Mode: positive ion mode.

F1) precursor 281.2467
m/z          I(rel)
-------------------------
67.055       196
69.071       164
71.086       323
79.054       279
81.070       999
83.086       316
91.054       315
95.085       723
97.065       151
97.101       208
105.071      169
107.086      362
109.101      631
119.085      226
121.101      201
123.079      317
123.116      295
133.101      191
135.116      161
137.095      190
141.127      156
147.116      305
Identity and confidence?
A weak lead: FA 18:1;O, C18H34O3, [M+H-H2O]+. Retention time: 7.8 min.
Assigned peaks: 147.116 C11H15+; 141.127 C9H17O+; 137.095 C9H13O+; 135.116 C10H15+; 133.101 C10H13+; 123.116 C9H15+; 121.101 C9H13+; 119.085 C9H11+; 109.101 C8H13+; 107.086 C8H11+; 105.071 C8H9+; 97.101 C7H13+; 97.065 C6H9O+; 95.085 C7H11+; 91.054 C7H7+; 83.086 C6H11+; 81.070 C6H9+; 79.054 C6H7+; 71.086 C5H11+; 69.071 C5H9+; 67.055 C5H7+

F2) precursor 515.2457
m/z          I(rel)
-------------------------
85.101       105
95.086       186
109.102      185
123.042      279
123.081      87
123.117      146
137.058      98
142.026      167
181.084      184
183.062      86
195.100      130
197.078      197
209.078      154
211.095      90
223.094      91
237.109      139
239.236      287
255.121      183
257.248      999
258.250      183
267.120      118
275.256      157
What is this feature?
Fragments with one fitting formula: 123.117 C9H15+, 109.102 C8H13+, 85.101 C6H13+. Candidate ion formulas, none certain: C20H39N2O13+ 0.09. Retention time: 8.8 min.

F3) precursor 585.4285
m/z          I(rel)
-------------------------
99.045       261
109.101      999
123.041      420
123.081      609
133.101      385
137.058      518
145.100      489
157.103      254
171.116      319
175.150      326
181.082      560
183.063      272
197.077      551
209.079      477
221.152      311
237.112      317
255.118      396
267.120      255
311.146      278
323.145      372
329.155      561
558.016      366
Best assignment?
Likely formula C40H56O3 ([M+H]+, ion C40H57O3+). Retention time: 9.1 min.
Assigned peaks: 329.155 C23H21O2+; 311.146 C23H19O+; 255.118 C20H15+; 221.152 C14H21O2+; 175.150 C13H19+; 171.116 C13H15+; 145.100 C11H13+; 133.101 C10H13+; 109.101 C8H13+; 99.045 C5H7O2+
Structure candidates for C40H56O3 [M+H]+, most likely first: capsanthin, CC(C=CC=C(C)C=CC(=O)C1(C)CC(O)CC1(C)C)=CC=CC=C(C)C=CC=C(C)C=CC1=C(C)CC(O)CC1(C)C (0.22); CC(=O)CCCC(C)(C)C(=O)C=CC(C)=CC=CC(C)=CC=CC=C(C)C=CC=C(C)C=CC12OC1(C)CCCC2(C)C (0.13); 4-Hydroxylutein, CC(C=CC=C(C)C=CC1=C(C)C(O)C(O)CC1(C)C)=CC=CC=C(C)C=CC=C(C)C=CC1C(C)=CC(O)CC1(C)C (0.05); other (0.60)

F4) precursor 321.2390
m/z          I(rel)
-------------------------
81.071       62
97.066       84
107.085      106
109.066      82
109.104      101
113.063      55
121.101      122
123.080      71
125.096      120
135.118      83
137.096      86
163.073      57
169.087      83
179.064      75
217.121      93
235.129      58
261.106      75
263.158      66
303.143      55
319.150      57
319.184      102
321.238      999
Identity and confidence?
Tentatively 10-Oxooctadecanoic acid, CCCCCCCCC(=O)CCCCCCCCC(=O)O (C18H34O3, [M+Na]+). Class: Fatty Acyls. Another ion of the same compound would help confirm this. Retention time: 7.8 min.
Assigned peaks: 321.238 C18H34NaO3+ (precursor); 235.129 C12H20NaO3+; 163.073 C8H12NaO2+; 137.096 C9H13O+; 135.118 C10H15+; 125.096 C8H13O+; 121.101 C9H13+; 109.066 C7H9O+; 97.066 C6H9O+; 81.071 C6H9+

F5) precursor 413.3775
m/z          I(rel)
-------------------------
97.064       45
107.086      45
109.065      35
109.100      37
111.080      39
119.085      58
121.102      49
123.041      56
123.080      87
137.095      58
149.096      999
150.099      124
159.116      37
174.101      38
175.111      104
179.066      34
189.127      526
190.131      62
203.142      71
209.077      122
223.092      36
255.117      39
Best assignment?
Tentatively alpha-Tocopherol, Cc1c(C)c2c(c(C)c1O)CCC(C)(CCCC(C)CCCC(C)CCCC(C)C)O2 or a related isomer (C29H50O2, [M+H-H2O]+). The call may need more than this one scan. Retention time: 8.4 min.
Assigned peaks: 203.142 C14H19O+; 189.127 C13H17O+; 175.111 C12H15O+; 149.096 C10H13O+; 137.095 C9H13O+; 121.102 C9H13+; 119.085 C9H11+; 107.086 C8H11+; 97.064 C6H9O+
Structure candidates for C29H50O2 [M+H-H2O]+, most likely first: alpha-Tocopherol, Cc1c(C)c2c(c(C)c1O)CCC(C)(CCCC(C)CCCC(C)CCCC(C)C)O2 (0.64); other (0.36)

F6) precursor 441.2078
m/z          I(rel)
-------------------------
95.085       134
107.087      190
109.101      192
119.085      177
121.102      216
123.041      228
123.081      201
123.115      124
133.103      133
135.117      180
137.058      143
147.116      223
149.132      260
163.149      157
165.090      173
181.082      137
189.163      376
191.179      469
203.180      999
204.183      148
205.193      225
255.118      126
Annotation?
Best ion formula, uncertain: C22H33O9+. The call may need more than this one scan. Retention time: 8.3 min.
Assigned peaks: 205.193 C15H25+; 203.180 C15H23+; 191.179 C14H23+; 189.163 C14H21+; 165.090 C10H13O2+; 163.149 C12H19+; 149.132 C11H17+; 147.116 C11H15+; 135.117 C10H15+; 133.103 C10H13+; 123.115 C9H15+; 121.102 C9H13+; 119.085 C9H11+; 109.101 C8H13+; 107.087 C8H11+; 95.085 C7H11+

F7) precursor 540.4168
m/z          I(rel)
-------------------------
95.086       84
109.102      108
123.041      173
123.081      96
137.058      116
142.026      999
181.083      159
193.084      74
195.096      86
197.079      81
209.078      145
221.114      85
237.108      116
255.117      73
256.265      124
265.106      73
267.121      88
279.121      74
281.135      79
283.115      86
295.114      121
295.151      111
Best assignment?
Fragments with one fitting formula: 109.102 C8H13+. Retention time: 9.2 min.

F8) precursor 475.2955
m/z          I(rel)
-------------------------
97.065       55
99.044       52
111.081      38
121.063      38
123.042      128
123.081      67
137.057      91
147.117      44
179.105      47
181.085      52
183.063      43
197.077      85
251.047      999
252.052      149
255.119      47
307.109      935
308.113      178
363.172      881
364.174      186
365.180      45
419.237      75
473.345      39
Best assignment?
Likely formula C28H43O4P ([M+H]+, ion C28H44O4P+). Retention time: 8.3 min.
Assigned peaks: 419.237 C24H36O4P+; 363.172 C20H28O4P+; 307.109 C16H20O4P+; 255.119 C20H15+; 147.117 C11H15+; 97.065 C6H9O+
Structure candidates for C28H43O4P [M+H]+, most likely first: bis(2,4-ditert-butylphenyl) hydrogen phosphate, CC(C)(C)c1ccc(OP(=O)(O)Oc2ccc(C(C)(C)C)cc2C(C)(C)C)c(C(C)(C)C)c1 (0.44); bis(2,6-ditert-butylphenyl) hydrogen phosphate, CC(C)(C)c1cccc(C(C)(C)C)c1OP(=O)(O)Oc1c(C(C)(C)C)cccc1C(C)(C)C (0.07); bis(4-tert-butylphenyl) 2-ethylhexyl phosphate, CCCCC(CC)COP(=O)(Oc1ccc(C(C)(C)C)cc1)Oc1ccc(C(C)(C)C)cc1 (0.04); CC(C)(C)CC(C)(C)c1ccc(OP(=O)(O)Oc2ccc(C(C)(C)CC(C)(C)C)cc2)cc1 (0.03); other (0.42)

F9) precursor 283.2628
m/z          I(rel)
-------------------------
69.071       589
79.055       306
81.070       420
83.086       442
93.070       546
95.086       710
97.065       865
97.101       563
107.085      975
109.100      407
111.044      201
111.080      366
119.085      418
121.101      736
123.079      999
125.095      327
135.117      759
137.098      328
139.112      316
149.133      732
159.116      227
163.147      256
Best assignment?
Likely formula C18H34O2 ([M+H]+, ion C18H35O2+). Retention time: 8.9 min.
Assigned peaks: 149.133 C11H17+; 139.112 C9H15O+; 135.117 C10H15+; 125.095 C8H13O+; 121.101 C9H13+; 119.085 C9H11+; 111.080 C7H11O+; 109.100 C8H13+; 107.085 C8H11+; 97.101 C7H13+; 97.065 C6H9O+; 95.086 C7H11+; 93.070 C7H9+; 83.086 C6H11+; 81.070 C6H9+; 79.055 C6H7+; 69.071 C5H9+

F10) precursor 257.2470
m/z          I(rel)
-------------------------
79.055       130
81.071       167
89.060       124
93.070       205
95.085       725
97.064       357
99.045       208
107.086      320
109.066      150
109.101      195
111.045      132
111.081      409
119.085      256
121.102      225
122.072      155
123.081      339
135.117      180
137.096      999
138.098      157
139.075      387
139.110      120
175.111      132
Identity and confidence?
Likely formula C16H32O2 ([M+H]+, ion C16H33O2+). Retention time: 8.8 min.

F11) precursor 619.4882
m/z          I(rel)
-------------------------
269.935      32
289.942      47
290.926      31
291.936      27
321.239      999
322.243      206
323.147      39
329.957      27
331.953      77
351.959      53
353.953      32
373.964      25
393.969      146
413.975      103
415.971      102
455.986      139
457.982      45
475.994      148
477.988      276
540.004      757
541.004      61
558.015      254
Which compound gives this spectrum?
Ion formula C36H68NaO6+; adduct and structure open. Much of the strong signal is not assigned to this ion. Retention time: 7.8 min.

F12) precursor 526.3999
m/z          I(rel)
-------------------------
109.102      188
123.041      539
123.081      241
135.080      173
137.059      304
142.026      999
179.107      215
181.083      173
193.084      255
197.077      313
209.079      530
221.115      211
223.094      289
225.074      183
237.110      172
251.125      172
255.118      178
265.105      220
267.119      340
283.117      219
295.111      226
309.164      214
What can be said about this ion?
Fragments with one fitting formula: 109.102 C8H13+. Retention time: 8.8 min.

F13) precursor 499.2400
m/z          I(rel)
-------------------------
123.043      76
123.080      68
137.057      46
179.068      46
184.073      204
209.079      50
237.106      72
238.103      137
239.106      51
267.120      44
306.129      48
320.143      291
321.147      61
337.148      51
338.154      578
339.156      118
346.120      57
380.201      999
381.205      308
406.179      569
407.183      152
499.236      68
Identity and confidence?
Tentatively CC(C)c1c(C(=O)Nc2ccccc2)c(-c2ccccc2)c(-c2ccc(F)cc2)n1CCCCC(=O)O (C31H31FN2O3, [M+H]+). A better scan would help confirm this. Retention time: 7.0 min.
Assigned peaks: 499.236 C31H32FN2O3+ (precursor); 346.120 C22H17FNO2+; 267.120 C18H16FO+; 238.103 C16H13FN+; 237.106 C17H14F+; 179.068 C10H11O3+
Structure candidates for C31H31FN2O3 [M+H]+, most likely first: CC(C)c1c(C(=O)Nc2ccccc2)c(-c2ccccc2)c(-c2ccc(F)cc2)n1CCCCC(=O)O (0.65); other (0.35)

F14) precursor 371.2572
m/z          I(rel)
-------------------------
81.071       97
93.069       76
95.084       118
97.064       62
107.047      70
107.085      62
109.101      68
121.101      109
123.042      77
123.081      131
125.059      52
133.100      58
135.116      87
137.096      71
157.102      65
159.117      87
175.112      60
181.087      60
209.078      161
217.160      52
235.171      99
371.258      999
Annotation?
Best ion formula, uncertain: C24H35O3+. Retention time: 7.4 min.
Assigned peaks: 371.258 C24H35O3+ (precursor); 235.171 C15H23O2+; 217.160 C15H21O+; 181.087 C10H13O3+; 175.112 C12H15O+; 159.117 C12H15+; 157.102 C12H13+; 137.096 C9H13O+; 135.116 C10H15+; 133.100 C10H13+; 125.059 C7H9O2+; 121.101 C9H13+; 109.101 C8H13+; 107.085 C8H11+; 107.047 C7H7O+; 97.064 C6H9O+; 95.084 C7H11+; 93.069 C7H9+; 81.071 C6H9+

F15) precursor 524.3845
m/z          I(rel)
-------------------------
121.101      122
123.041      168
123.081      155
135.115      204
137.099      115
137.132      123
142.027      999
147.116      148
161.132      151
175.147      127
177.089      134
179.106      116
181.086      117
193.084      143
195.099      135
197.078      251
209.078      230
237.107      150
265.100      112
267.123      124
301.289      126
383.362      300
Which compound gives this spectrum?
Best ion formula, uncertain: C30H55NO4P+. A better scan would help confirm this. Retention time: 8.5 min.

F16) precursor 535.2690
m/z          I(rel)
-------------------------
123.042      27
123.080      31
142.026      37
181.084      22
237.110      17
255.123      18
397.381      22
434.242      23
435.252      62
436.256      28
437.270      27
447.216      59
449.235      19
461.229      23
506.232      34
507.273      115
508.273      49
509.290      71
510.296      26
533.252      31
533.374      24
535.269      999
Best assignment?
Neutral losses: CO to 507.273. Retention time: 8.9 min.

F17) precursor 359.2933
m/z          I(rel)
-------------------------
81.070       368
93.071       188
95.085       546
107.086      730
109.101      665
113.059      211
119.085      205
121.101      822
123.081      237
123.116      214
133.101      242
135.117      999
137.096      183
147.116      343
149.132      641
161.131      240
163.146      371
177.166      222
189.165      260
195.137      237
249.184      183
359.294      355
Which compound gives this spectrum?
Ion formula C24H39O2+; adduct and structure open. A better scan would help confirm this. Retention time: 7.4 min.
Assigned peaks: 359.294 C24H39O2+ (precursor); 249.184 C16H25O2+; 195.137 C12H19O2+; 189.165 C14H21+; 163.146 C12H19+; 161.131 C12H17+; 149.132 C11H17+; 147.116 C11H15+; 137.096 C9H13O+; 135.117 C10H15+; 133.101 C10H13+; 123.116 C9H15+; 121.101 C9H13+; 119.085 C9H11+; 113.059 C6H9O2+; 109.101 C8H13+; 107.086 C8H11+; 95.085 C7H11+; 93.071 C7H9+; 81.070 C6H9+

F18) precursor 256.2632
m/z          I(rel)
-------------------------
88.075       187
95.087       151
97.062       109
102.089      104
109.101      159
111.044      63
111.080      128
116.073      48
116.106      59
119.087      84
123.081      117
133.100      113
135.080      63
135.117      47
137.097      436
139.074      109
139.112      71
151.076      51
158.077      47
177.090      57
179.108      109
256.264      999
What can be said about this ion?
Ion formula C16H34NO+; adduct and structure open. Possibly formed in the source. Retention time: 8.3 min.

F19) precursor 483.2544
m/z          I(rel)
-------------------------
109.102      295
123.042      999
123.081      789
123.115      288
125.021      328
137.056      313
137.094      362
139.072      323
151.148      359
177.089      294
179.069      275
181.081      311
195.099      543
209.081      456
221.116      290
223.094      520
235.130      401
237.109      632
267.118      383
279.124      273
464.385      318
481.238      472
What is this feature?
Fragments with one fitting formula: 109.102 C8H13+. Retention time: 8.7 min.

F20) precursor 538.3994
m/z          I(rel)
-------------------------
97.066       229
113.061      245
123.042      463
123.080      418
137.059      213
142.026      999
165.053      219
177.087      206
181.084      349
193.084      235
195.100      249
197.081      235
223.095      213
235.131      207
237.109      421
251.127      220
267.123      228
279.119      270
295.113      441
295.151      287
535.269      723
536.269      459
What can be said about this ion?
Not annotated. Retention time: 8.8 min.

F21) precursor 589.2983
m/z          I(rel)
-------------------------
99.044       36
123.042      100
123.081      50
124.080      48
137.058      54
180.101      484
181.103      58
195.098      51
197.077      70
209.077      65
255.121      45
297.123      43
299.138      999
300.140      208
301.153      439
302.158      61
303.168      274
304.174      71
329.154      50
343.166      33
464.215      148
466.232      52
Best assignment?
Tentatively C=CC1=C(C)C(Cc2[nH]c(Cc3[nH]c(C=C4NC(=O)C(C)=C4CC)c(C)c3CCC(=O)O)c(CCC(=O)O)c2C)NC1=O or a related isomer (C33H40N4O6, [M+H]+). Class: Tetrapyrroles and derivatives. Retention time: 7.1 min.
Assigned peaks: 466.232 C26H32N3O5+; 464.215 C26H30N3O5+; 329.154 C23H21O2+; 297.123 C17H17N2O3+; 255.121 C13H19O5+; 209.077 C6H13N2O6+; 197.077 C5H13N2O6+; 195.098 C6H15N2O5+; 180.101 C10H14NO2+

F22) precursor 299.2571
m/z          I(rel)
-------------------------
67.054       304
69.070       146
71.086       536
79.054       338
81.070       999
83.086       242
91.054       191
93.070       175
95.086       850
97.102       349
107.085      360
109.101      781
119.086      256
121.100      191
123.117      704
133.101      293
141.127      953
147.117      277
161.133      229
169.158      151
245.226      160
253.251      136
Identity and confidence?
Tentatively 10-Oxooctadecanoic acid, CCCCCCCCC(=O)CCCCCCCCC(=O)O (C18H34O3, [M+H]+). Class: Fatty Acyls. Retention time: 7.8 min.
Assigned peaks: 253.251 C17H33O+; 245.226 C18H29+; 169.158 C11H21O+; 161.133 C12H17+; 147.117 C11H15+; 141.127 C9H17O+; 133.101 C10H13+; 123.117 C9H15+; 121.100 C9H13+; 119.086 C9H11+; 109.101 C8H13+; 107.085 C8H11+; 97.102 C7H13+; 95.086 C7H11+; 93.070 C7H9+; 91.054 C7H7+; 83.086 C6H11+; 81.070 C6H9+; 79.054 C6H7+; 71.086 C5H11+; 69.070 C5H9+; 67.054 C5H7+
Structure candidates for C18H34O3 [M+H]+, most likely first: 10-Oxooctadecanoic acid, CCCCCCCCC(=O)CCCCCCCCC(=O)O (0.65); other (0.35)

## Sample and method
Study organism: Homo sapiens
Instrument: maXis
Study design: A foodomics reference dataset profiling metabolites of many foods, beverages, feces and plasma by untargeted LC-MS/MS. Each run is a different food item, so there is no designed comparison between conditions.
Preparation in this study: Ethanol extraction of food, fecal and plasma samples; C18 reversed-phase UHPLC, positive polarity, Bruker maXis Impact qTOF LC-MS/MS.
Extract: ethanol
Method: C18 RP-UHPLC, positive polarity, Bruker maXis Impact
Title: CIAO C18-LC-MS/MS Positive Polarity
